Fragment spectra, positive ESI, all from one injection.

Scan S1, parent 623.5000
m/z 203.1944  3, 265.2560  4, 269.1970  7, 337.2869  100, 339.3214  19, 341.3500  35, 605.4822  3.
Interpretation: Ion C41H67O4+, likely [M+H-H2O]+ of C41H68O5; structure open. Likely class: Glycerolipids. This scan alone may not settle the call. tR 39.0 min.
Fragment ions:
m/z 337.2869 C25H37+

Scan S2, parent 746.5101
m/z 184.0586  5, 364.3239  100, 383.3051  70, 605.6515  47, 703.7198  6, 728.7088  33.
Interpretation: Ion formula C43H73NO7P+; adduct and structure open. Likely class: Glycerophospholipids. This scan alone may not settle the call. tR 40.3 min.

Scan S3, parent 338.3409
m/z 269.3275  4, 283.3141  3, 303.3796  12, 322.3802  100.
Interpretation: Best ion formula, uncertain: C22H44NO+. This scan alone may not settle the call. Much of the strong signal is not assigned to this ion. tR 37.2 min.

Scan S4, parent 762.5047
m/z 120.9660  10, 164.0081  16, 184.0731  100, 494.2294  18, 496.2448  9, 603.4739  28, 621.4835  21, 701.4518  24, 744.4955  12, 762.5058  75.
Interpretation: Best ion formula, uncertain: C43H73NO8P+. Likely class: Glycerophospholipids. tR 42.1 min.
Fragment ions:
m/z 184.0731 C5H15NO4P+
m/z 494.2294 C25H37NO7P+
m/z 496.2448 C25H39NO7P+
m/z 701.4518 C41H66O7P+ (C2H7NO lost)
m/z 744.4955 C43H71NO7P+ (H2O lost)
m/z 762.5058 precursor

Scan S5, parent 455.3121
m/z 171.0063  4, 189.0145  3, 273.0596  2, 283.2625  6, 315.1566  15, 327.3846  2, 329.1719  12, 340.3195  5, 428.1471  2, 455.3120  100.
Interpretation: Best ion formula, uncertain: C27H44NaO4+. Another ion of the same compound would help confirm this. tR 41.2 min.
Fragment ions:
m/z 283.2625 C18H35O2+
m/z 315.1566 C17H24NaO4+
m/z 329.1719 C18H26NaO4+
m/z 455.3120 precursor

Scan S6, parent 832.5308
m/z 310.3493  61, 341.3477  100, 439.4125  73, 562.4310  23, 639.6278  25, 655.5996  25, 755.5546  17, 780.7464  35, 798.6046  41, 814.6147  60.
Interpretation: Best ion formula, uncertain: C43H79NO12P+. This scan alone may not settle the call. Much of the strong signal is not assigned to this ion. tR 36.7 min.

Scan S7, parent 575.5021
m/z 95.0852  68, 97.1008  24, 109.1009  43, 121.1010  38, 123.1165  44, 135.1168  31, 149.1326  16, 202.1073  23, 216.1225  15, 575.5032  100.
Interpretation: Ion C37H67O4+, likely [M+H-H2O]+ of C37H68O5; structure open. Likely class: Glycerolipids. tR 42.2 min.
Fragment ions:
m/z 95.0852 C7H11+
m/z 97.1008 C7H13+
m/z 109.1009 C8H13+
m/z 121.1010 C9H13+
m/z 123.1165 C9H15+
m/z 135.1168 C10H15+
m/z 149.1326 C11H17+
m/z 575.5032 precursor

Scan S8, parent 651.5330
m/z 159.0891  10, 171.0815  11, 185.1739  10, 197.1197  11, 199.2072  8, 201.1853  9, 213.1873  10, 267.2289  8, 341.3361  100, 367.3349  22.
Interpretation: Ion formula C43H71O4+; adduct and structure open. This scan alone may not settle the call. Much of the strong signal is not assigned to this ion. tR 43.6 min.

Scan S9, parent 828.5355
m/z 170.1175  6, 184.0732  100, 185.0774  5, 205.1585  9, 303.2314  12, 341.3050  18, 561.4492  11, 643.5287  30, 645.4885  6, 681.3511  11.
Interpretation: Probably PS 38:4;O, C44H78NO11P, as [M+H]+. tR 36.0 min.
Fragment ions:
m/z 170.1175 C9H16NO2+
m/z 184.0732 C5H15NO4P+
m/z 205.1585 C14H21O+
m/z 303.2314 C20H31O2+
m/z 341.3050 C21H41O3+
m/z 561.4492 C35H61O5+
m/z 643.5287 C41H71O5+
m/z 645.4885 C43H65O4+

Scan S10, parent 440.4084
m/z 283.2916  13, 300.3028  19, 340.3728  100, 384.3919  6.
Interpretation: Ion formula C27H54NO3+; adduct and structure open. This scan alone may not settle the call. tR 42.7 min.

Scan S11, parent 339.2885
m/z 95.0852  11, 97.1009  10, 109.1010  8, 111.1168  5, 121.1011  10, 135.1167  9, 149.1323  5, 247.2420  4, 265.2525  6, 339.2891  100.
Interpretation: Ion C21H39O3+, likely [M+H-H2O]+ of C21H40O4; structure open. tR 41.8 min.
Fragment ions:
m/z 95.0852 C7H11+
m/z 97.1009 C7H13+
m/z 109.1010 C8H13+
m/z 111.1168 C8H15+
m/z 121.1011 C9H13+
m/z 135.1167 C10H15+
m/z 149.1323 C11H17+
m/z 247.2420 C18H31+ (C3H8O3 lost)
m/z 265.2525 C18H33O+ (C3H6O2 lost)
m/z 339.2891 precursor

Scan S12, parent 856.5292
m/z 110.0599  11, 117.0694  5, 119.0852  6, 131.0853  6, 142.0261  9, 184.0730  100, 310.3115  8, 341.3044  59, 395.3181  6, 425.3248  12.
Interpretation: By mass alone: 131.0853 C10H11+, 119.0852 C9H11+, 117.0694 C9H9+. tR 38.4 min.

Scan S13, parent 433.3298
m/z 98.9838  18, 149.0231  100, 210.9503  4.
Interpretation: Best ion formula, uncertain: C27H45O4+. tR 45.0 min.
Possible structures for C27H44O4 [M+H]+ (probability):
2-O-decyl 1-O-nonyl benzene-1,2-dicarboxylate, CCCCCCCCCCOC(=O)c1ccccc1C(=O)OCCCCCCCCC (0.16)
other (0.84)
Fragment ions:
m/z 149.0231 C8H5O3+

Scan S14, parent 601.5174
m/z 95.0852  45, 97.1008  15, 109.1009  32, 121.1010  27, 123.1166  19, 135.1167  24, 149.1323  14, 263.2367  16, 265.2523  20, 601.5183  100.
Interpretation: Ion C39H69O4+, likely [M+H-H2O]+ of C39H70O5; structure open. tR 44.8 min.
Fragment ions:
m/z 95.0852 C7H11+
m/z 97.1008 C7H13+
m/z 109.1009 C8H13+
m/z 121.1010 C9H13+
m/z 123.1166 C9H15+
m/z 135.1167 C10H15+
m/z 149.1323 C11H17+
m/z 263.2367 C18H31O+
m/z 265.2523 C18H33O+
m/z 601.5183 precursor

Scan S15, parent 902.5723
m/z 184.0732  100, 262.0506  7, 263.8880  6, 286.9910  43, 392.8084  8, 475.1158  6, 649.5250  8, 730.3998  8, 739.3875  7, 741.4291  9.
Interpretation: Best ion formula, uncertain: C47H85NO13P+. Another ion of the same compound would help confirm this. tR 43.2 min.
Fragment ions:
m/z 184.0732 C5H15NO4P+
m/z 286.9910 C9H5NO10+•
m/z 649.5250 C36H73O9+

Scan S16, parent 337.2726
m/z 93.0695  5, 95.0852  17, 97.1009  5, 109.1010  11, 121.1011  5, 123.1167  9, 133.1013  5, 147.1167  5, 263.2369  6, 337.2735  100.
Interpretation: Probably MG 18:2, C21H38O4, as [M+H-H2O]+. tR 36.8 min.
Fragment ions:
m/z 93.0695 C7H9+
m/z 95.0852 C7H11+
m/z 97.1009 C7H13+
m/z 109.1010 C8H13+
m/z 121.1011 C9H13+
m/z 123.1167 C9H15+
m/z 133.1013 C10H13+
m/z 147.1167 C11H15+
m/z 263.2369 C18H31O+ (C3H6O2 lost)
m/z 337.2735 precursor

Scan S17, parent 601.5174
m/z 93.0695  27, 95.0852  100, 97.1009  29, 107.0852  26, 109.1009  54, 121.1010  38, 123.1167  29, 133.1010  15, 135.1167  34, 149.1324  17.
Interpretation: Ion C39H69O4+, likely [M+H-H2O]+ of C39H70O5; structure open. tR 43.8 min.
Fragment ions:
m/z 93.0695 C7H9+
m/z 95.0852 C7H11+
m/z 97.1009 C7H13+
m/z 107.0852 C8H11+
m/z 109.1009 C8H13+
m/z 121.1010 C9H13+
m/z 123.1167 C9H15+
m/z 133.1010 C10H13+
m/z 135.1167 C10H15+
m/z 149.1324 C11H17+

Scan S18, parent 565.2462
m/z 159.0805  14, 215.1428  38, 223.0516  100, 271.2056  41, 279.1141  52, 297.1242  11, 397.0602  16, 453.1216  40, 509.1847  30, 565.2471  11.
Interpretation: Best ion formula, uncertain: C29H43O7P2+. tR 36.8 min.
Fragment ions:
m/z 159.0805 C11H11O+
m/z 215.1428 C15H19O+
m/z 223.0516 C11H12O3P+
m/z 271.2056 C19H27O+
m/z 279.1141 C15H20O3P+
m/z 297.1242 C15H22O4P+
m/z 397.0602 C17H19O7P2+
m/z 453.1216 C21H27O7P2+
m/z 509.1847 C25H35O7P2+ (C4H8 lost)
m/z 565.2471 precursor

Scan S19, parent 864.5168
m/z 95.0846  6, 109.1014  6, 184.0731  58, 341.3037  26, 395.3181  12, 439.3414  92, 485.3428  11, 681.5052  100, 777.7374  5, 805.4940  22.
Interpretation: By mass alone: 109.1014 C8H13+, 95.0846 C7H11+. tR 40.5 min.

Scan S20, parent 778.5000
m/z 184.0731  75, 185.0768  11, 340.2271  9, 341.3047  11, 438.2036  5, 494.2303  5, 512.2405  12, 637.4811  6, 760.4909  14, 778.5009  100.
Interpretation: Best ion formula, uncertain: C43H73NO9P+. tR 37.7 min.
Fragment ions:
m/z 184.0731 C5H15NO4P+
m/z 340.2271 C22H30NO2+
m/z 341.3047 C21H41O3+
m/z 438.2036 C22H33NO6P+
m/z 494.2303 C25H37NO7P+
m/z 512.2405 C25H39NO8P+
m/z 637.4811 C41H65O5+
m/z 760.4909 C43H71NO8P+ (H2O lost)
m/z 778.5009 precursor

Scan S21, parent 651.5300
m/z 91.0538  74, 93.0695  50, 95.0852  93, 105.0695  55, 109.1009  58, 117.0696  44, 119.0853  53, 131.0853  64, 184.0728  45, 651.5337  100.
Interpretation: Tentative formulas, best first: C43H71O4+ (100% of fragment height). By mass alone: 131.0853 C10H11+, 119.0853 C9H11+, 117.0696 C9H9+, 109.1009 C8H13+, 105.0695 C8H9+, 95.0852 C7H11+, 93.0695 C7H9+, 91.0538 C7H7+. Commonly read as 91.0538 (benzyl or tropylium), though other structures fit. tR 42.7 min.

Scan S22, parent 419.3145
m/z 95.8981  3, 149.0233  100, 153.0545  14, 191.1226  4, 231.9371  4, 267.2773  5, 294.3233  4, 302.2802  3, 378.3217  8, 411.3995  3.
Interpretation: Ion C26H43O4+, likely [M+H]+ of C26H42O4; structure open. Likely class: Benzene and substituted derivatives. tR 37.6 min.
Possible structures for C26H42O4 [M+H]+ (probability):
Diisononyl phthalate, CC(C)CCCCCCOC(=O)c1ccccc1C(=O)OCCCCCCC(C)C (0.09)
Octyl decyl phthalate, CCCCCCCCCCOC(=O)c1ccccc1C(=O)OCCCCCCCC (0.05)
Di(2-nonyl) phthalate, CCCCCCCC(C)OC(=O)c1ccccc1C(=O)OC(C)CCCCCCC (0.03)
Dinonyl phthalate, CCCCCCCCCOC(=O)c1ccccc1C(=O)OCCCCCCCCC (0.03)
other (0.80)
Fragment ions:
m/z 149.0233 C8H5O3+
m/z 153.0545 C8H9O3+

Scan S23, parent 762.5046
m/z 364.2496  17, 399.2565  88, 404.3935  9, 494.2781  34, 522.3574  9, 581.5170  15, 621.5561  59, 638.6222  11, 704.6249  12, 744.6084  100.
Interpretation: Best ion formula, uncertain: C43H73NO8P+. Much of the strong signal is not assigned to this ion. tR 40.4 min.

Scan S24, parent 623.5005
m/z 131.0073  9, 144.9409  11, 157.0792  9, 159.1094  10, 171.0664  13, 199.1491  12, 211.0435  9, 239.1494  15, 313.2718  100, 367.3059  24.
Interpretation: Ion C41H67O4+, likely [M+H-H2O]+ of C41H68O5; structure open. Likely class: Glycerolipids. This scan alone may not settle the call. tR 45.2 min.
Fragment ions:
m/z 313.2718 C19H37O3+

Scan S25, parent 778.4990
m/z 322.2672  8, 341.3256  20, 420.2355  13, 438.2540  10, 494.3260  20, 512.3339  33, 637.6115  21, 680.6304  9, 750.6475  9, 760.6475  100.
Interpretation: Best ion formula, uncertain: C43H73NO9P+. This scan alone may not settle the call. tR 36.4 min.

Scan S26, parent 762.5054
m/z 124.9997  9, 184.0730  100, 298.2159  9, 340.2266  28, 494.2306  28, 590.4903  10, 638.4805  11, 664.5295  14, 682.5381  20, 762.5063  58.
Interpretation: Best ion formula, uncertain: C43H73NO8P+. Likely class: Glycerophospholipids. tR 38.1 min.
Fragment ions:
m/z 124.9997 C2H6O4P+
m/z 184.0730 C5H15NO4P+
m/z 298.2159 C20H28NO+
m/z 340.2266 C22H30NO2+
m/z 494.2306 C25H37NO7P+
m/z 664.5295 C43H70NO4+ (H3PO4 lost)
m/z 682.5381 C43H72NO5+ (HPO3 lost)
m/z 762.5063 precursor

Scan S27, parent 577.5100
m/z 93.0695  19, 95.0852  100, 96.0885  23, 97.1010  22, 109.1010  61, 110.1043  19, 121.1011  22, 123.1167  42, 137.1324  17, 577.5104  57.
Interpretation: Tentative formulas, best first: C37H70O2P+ (78% of fragment height); C36H69N2OS+ (78% of fragment height). By mass alone: 137.1324 C10H17+, 123.1167 C9H15+, 121.1011 C9H13+, 109.1010 C8H13+, 97.1010 C7H13+, 95.0852 C7H11+, 93.0695 C7H9+. tR 43.4 min.

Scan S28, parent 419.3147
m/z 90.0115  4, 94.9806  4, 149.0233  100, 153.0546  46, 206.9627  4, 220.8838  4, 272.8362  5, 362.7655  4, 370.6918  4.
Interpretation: Ion C26H43O4+, likely [M+H]+ of C26H42O4; structure open. Likely class: Benzene and substituted derivatives. tR 39.6 min.
Possible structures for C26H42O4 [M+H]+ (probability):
Diisononyl phthalate, CC(C)CCCCCCOC(=O)c1ccccc1C(=O)OCCCCCCC(C)C (0.17)
Octyl decyl phthalate, CCCCCCCCCCOC(=O)c1ccccc1C(=O)OCCCCCCCC (0.05)
1-O-dodecyl 2-O-(4-methylpentyl) benzene-1,2-dicarboxylate, CCCCCCCCCCCCOC(=O)c1ccccc1C(=O)OCCCC(C)C (0.04)
Dinonyl phthalate, CCCCCCCCCOC(=O)c1ccccc1C(=O)OCCCCCCCCC (0.03)
other (0.71)
Fragment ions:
m/z 149.0233 C8H5O3+
m/z 153.0546 C8H9O3+

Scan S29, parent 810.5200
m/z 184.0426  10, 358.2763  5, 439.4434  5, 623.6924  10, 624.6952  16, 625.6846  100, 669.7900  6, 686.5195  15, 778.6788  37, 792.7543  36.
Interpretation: Best ion formula, uncertain: C42H78NNaO10P+. This scan alone may not settle the call. Much of the strong signal is not assigned to this ion. tR 43.4 min.

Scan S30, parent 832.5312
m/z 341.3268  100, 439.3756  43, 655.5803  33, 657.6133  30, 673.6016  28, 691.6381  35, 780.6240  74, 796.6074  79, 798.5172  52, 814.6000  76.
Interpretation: Best ion formula, uncertain: C43H79NO12P+. This scan alone may not settle the call. Much of the strong signal is not assigned to this ion. tR 37.7 min.

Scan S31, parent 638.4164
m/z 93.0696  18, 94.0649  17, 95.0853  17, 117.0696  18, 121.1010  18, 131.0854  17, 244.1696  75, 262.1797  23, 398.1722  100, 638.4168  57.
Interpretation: Tentative formulas, best first: C35H61NO7P+ (100% of fragment height). The first would be C35H60NO7P as [M+H]+. If C35H61NO7P+: assigned ions: 398.1722 C19H29NO6P+, 262.1797 C16H24NO2+, 244.1696 C16H22NO+, 131.0854 C10H11+, 121.1010 C9H13+, 117.0696 C9H9+, 95.0853 C7H11+, 94.0649 C6H8N+, 93.0696 C7H9+. tR 41.8 min.

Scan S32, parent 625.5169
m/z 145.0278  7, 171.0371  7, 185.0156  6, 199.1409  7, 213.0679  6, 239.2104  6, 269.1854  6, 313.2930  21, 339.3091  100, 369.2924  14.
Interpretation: Ion formula C41H69O4+; adduct and structure open. This scan alone may not settle the call. Much of the strong signal is not assigned to this ion. tR 43.2 min.

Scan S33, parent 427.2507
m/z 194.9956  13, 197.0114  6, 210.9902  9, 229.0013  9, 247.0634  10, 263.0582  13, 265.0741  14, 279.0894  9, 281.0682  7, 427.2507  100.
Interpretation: Unassigned. tR 38.5 min.

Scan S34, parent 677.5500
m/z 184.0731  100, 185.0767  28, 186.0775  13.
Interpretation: Reads as inorganic or metal-containing ion. This scan alone may not settle the call. tR 44.6 min.

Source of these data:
Species: Papio anubis
Instrument: LTQ Orbitrap Velos (Thermo Scientific)
Study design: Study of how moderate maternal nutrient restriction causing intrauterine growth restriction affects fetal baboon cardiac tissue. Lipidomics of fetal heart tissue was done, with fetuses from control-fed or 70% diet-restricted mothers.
Material: fetal cardiac tissue
Study: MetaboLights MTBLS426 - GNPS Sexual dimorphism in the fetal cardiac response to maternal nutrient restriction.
